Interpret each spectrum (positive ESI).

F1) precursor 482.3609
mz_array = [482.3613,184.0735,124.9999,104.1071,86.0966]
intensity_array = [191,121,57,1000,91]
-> Probably LPC O-16:0, C24H52NO6P, as [M+H]+. RT = 10.2 min.
Assigned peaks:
  86.0966: C5H12N+
  104.1071: C5H14NO+
  124.9999: C2H6O4P+
  184.0735: C5H15NO4P+
  482.3613: C24H53NO6P+ precursor

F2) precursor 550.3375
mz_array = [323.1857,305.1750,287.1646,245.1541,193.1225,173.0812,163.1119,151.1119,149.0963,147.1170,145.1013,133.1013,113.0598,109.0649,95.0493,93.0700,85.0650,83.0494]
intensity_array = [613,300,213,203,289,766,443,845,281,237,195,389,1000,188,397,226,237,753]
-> Ion formula probably C30H48NO8+. RT = 10.1 min.
Assigned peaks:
  83.0494: C5H7O+
  85.0650: C5H9O+
  93.0700: C7H9+
  95.0493: C6H7O+
  109.0649: C7H9O+
  113.0598: C6H9O2+
  147.1170: C11H15+
  151.1119: C10H15O+
  163.1119: C11H15O+
  173.0812: C8H13O4+
  193.1225: C12H17O2+
  245.1541: C16H21O2+
  287.1646: C18H23O3+
  305.1750: C18H25O4+
  323.1857: C18H27O5+
Candidates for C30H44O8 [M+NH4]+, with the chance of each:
  CC1(C)C(=O)C(O)=CC2C1=CCC1C2(C)C(=O)CC2(C)C(C(C)(O)C(=O)CC(O)C(C)(C)O)C(O)CC12C 0.18
  25-deacetylcucurbitacin A, CC(C)(O)C=CC(=O)C(C)(O)C1C(O)CC2(C)C3CC=C4C(CC(O)C(=O)C4(C)C)C3(CO)C(=O)CC12C 0.11
  C=C1CC(C)CC2CC=CC(CC=CC(=O)OC(C(O)C=CC3CC(C)=CCO3)CC(O)C(O)C(O)C1)O2 0.08
  something else 0.63

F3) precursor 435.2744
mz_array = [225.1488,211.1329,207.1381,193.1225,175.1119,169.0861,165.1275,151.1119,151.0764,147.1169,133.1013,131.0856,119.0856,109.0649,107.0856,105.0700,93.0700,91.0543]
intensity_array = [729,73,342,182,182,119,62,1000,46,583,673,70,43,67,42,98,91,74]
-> C25H39O6+; most likely C25H38O6 as [M+H]+. No structure assigned. RT = 10.2 min.
Assigned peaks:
  91.0543: C7H7+
  93.0700: C7H9+
  105.0700: C8H9+
  107.0856: C8H11+
  109.0649: C7H9O+
  119.0856: C9H11+
  147.1169: C11H15+
  151.0764: C9H11O2+
  151.1119: C10H15O+
  165.1275: C11H17O+
  169.0861: C9H13O3+
  175.1119: C12H15O+
  193.1225: C12H17O2+
  207.1381: C13H19O2+
  211.1329: C12H19O3+
  225.1488: C13H21O3+

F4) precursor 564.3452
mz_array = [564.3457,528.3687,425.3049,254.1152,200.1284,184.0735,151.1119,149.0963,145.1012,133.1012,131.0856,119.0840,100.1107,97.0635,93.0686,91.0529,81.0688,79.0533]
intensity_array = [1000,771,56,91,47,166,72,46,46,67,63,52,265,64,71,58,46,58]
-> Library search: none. Formula: undetermined. Precursor loses HCl to 528.3687. Fragments with one fitting formula: 151.1119 C10H15O+. RT = 10.1 min

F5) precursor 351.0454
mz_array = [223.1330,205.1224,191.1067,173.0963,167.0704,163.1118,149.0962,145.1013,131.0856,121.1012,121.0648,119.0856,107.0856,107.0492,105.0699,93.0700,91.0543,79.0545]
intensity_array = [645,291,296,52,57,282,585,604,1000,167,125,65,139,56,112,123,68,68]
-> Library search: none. Formula: undetermined. Fragments with one fitting formula: 121.0648 C8H9O+, 119.0856 C9H11+, 107.0856 C8H11+, 107.0492 C7H7O+, 105.0699 C8H9+, 93.0700 C7H9+, 91.0543 C7H7+, 79.0545 C6H7+. RT = 10.2 min

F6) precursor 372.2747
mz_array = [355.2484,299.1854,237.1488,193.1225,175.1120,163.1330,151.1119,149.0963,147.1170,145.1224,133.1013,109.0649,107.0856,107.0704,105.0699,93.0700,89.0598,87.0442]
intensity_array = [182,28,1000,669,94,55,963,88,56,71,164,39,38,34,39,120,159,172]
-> C20H38NO5+; most likely C20H34O5 as [M+NH4]+. No structure assigned. RT = 10.2 min.
Assigned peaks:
  87.0442: C4H7O2+
  93.0700: C7H9+
  145.1224: C8H17O2+
  147.1170: C11H15+
  151.1119: C10H15O+
  163.1330: C8H19O3+
  175.1120: C12H15O+ loss of C8H23NO4
  193.1225: C12H17O2+ loss of C8H21NO3
  355.2484: C20H35O5+ loss of NH3
Candidates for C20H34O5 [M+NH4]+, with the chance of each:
  CCC=CCC1C(=O)CCC1CC(=O)OCCOCCOCCCC (in silico) 0.15
  something else 0.85

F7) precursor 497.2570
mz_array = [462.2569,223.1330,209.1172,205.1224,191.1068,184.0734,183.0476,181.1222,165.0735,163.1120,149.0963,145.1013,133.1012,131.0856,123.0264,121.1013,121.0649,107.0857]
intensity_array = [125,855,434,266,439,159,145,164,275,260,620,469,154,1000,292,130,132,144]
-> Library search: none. Formula: undetermined. Fragments with one fitting formula: 163.1120 C11H15O+, 121.0649 C8H9O+, 107.0857 C8H11+. RT = 10.1 min

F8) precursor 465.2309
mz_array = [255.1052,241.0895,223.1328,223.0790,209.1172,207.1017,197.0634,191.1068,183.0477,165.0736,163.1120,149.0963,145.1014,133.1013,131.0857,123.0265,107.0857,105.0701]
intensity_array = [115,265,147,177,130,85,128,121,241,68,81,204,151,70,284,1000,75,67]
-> Ion formula probably C25H37O6S+. RT = 10.1 min.
Assigned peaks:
  105.0701: C8H9+
  107.0857: C8H11+
  123.0265: C7H7S+
  163.1120: C11H15O+
  165.0736: C10H13S+
  183.0477: C9H11O2S+
  191.1068: C12H15O2+
  197.0634: C10H13O2S+
  207.1017: C12H15O3+
  209.1172: C12H17O3+
  223.0790: C12H15O2S+
  223.1328: C13H19O3+
  241.0895: C12H17O3S+
  255.1052: C13H19O3S+

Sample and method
Source given for the study: Ocean Environmental Samples
MS platform: Q Exactive
Sample: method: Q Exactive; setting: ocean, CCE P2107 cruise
Data set: 220420 CCEP2107JA EnvMetabOrbi
Repository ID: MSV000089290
